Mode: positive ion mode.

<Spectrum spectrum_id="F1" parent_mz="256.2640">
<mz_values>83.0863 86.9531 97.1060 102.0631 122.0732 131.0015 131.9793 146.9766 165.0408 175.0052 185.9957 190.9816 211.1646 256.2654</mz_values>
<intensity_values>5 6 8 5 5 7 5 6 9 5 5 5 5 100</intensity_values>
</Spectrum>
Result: Best ion formula, uncertain: C16H34NO+. RT = 7.2 min

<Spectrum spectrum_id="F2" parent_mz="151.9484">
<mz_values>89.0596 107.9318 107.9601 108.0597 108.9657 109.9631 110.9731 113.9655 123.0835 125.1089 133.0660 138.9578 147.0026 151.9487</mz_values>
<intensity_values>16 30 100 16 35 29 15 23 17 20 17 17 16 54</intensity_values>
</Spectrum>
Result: Losses from the precursor: CO2 to 107.9601. Formula: undetermined. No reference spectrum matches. RT = 7.1 min

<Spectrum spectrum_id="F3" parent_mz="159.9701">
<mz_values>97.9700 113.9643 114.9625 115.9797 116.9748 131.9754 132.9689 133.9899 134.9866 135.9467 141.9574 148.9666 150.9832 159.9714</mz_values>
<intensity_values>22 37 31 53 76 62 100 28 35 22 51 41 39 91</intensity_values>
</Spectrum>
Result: Reads as inorganic or metal-containing ion. RT = 7.2 min

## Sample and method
Acquired on: maXis 4G
Study design: Plasma from portal vein and peripheral blood of germ-free and specific-pathogen-free mice was profiled to see how the gut microbiota shapes circulating metabolites such as bile acids. Each sample was run undiluted and at 10x dilution.
Sample metadata: run type: blank
Data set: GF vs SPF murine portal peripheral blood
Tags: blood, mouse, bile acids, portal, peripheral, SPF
